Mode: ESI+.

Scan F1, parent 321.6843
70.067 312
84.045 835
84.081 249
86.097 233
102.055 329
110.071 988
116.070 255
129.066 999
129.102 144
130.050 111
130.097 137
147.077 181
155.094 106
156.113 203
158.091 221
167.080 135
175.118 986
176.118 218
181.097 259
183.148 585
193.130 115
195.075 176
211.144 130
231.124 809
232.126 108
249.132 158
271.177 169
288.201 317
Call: Small ions: 116.070 C5H10NO2+, 102.055 C4H8NO2+, 86.097 C5H12N+, 84.081 C5H10N+, 84.045 C4H6NO+. Often a marker: 86.097 (leucine or isoleucine immonium), 84.081 (lysine or pipecolate immonium), 84.045 (glutamate or glutamine fragment); isomers are possible. tR 0.6 min.

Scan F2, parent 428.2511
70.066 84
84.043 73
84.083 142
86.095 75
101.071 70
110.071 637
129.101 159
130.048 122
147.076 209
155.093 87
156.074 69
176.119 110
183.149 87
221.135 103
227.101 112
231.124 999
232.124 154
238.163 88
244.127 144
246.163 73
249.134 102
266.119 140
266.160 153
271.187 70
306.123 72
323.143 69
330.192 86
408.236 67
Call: Small ions: 101.071 C4H9N2O+, 86.095 C5H12N+, 70.066 C4H8N+. tR 0.6 min.

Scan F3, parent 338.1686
70.066 395 C4H8N+
84.045 623 C4H6NO+
84.082 133
86.097 166 C5H12N+
102.054 183 C4H8NO2+
110.071 999 C5H8N3+
112.086 282 C5H10N3+
129.101 237 C6H13N2O+
130.050 430 C5H8NO3+
148.058 224
152.142 135 C10H18N+
157.110 195
176.117 146 C10H14N3+
180.063 876
183.150 150 C10H19N2O+
195.112 128 C10H15N2O2+
199.106 138 C9H15N2O3+
226.158 138
231.123 782 C11H19O5+
238.162 150
241.129 379
246.164 259
251.156 165
254.159 152
258.155 551
271.185 133
286.151 546
335.216 140
Call: Ion formula probably C16H24N3O5+. The call may need more than this one scan. (p = 0.66). tR 0.7 min.

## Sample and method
Source given for the study: food metagenome
Instrument: maXis
Study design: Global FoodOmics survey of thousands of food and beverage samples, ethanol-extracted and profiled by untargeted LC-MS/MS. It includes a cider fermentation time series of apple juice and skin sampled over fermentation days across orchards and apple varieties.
Extract: ethanol-water
Material: food
Method: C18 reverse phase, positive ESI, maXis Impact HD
Project: GFOP - Food - Plate1-26;28
